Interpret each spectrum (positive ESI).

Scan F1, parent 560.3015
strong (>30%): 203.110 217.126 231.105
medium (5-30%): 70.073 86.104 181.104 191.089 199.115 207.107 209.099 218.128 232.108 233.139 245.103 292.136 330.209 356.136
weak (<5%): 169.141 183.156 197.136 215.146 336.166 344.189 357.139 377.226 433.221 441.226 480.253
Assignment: C24H42N5O10+; most likely C24H41N5O10 as [M+H]+. No structure assigned. Much of the strong signal is not assigned to this ion. Observed at 2.8 min.

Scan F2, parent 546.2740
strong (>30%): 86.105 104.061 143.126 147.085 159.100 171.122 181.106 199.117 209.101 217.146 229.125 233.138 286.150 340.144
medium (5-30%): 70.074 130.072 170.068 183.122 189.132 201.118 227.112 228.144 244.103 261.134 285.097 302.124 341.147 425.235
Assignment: Candidate ion formulas, none certain: C26H44NO9S+ (score 0.18, explains 90%). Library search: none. Observed at 3.0 min.

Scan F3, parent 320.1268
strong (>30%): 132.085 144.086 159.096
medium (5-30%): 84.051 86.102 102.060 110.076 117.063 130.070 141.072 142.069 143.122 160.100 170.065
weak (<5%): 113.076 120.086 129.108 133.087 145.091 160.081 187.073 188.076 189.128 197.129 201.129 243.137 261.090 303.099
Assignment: C15H18N3O5+; most likely C15H17N3O5 as [M+H]+. No structure assigned. Observed at 2.1 min.

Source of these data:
Organism: Staphylococcus aureus
Mass spectrometer: maXis
Preparation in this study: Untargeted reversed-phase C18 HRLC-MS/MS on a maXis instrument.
Medium: RPMI
Method: RP-C18 untargeted LC-MS/MS, maXis
Study: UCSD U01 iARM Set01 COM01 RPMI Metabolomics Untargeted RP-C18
Tags: UCSD U01
